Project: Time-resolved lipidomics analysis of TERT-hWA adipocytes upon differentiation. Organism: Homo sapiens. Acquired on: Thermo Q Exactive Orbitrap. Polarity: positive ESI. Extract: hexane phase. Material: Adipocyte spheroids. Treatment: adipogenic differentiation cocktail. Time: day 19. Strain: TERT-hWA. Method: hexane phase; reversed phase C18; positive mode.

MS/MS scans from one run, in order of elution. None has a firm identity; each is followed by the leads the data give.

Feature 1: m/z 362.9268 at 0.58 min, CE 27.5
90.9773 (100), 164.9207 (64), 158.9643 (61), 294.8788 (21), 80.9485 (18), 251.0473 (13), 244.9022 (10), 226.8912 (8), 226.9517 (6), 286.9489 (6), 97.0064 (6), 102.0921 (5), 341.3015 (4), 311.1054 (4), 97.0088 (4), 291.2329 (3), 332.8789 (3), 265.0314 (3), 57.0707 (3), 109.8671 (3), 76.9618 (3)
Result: Reads as inorganic or metal-containing ion. Confidence 0.80. The spectrum may be mixed.

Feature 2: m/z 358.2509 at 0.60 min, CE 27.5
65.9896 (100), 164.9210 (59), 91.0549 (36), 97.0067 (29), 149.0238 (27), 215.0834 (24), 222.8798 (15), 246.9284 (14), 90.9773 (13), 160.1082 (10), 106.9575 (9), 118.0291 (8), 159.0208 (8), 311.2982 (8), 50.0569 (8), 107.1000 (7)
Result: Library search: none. No confident formula. Fragments with one fitting formula: 160.1082 C6H14N3O2+, 91.0549 C7H7+. Often a marker: 91.0549 (benzyl or tropylium); isomers are possible. The spectrum may be mixed.

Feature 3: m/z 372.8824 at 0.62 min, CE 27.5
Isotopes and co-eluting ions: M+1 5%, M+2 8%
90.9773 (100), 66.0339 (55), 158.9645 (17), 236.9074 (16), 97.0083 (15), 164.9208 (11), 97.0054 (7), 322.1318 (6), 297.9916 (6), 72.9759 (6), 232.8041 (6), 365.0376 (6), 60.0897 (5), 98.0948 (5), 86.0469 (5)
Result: Reads as inorganic or metal-containing ion. Confidence 0.80.
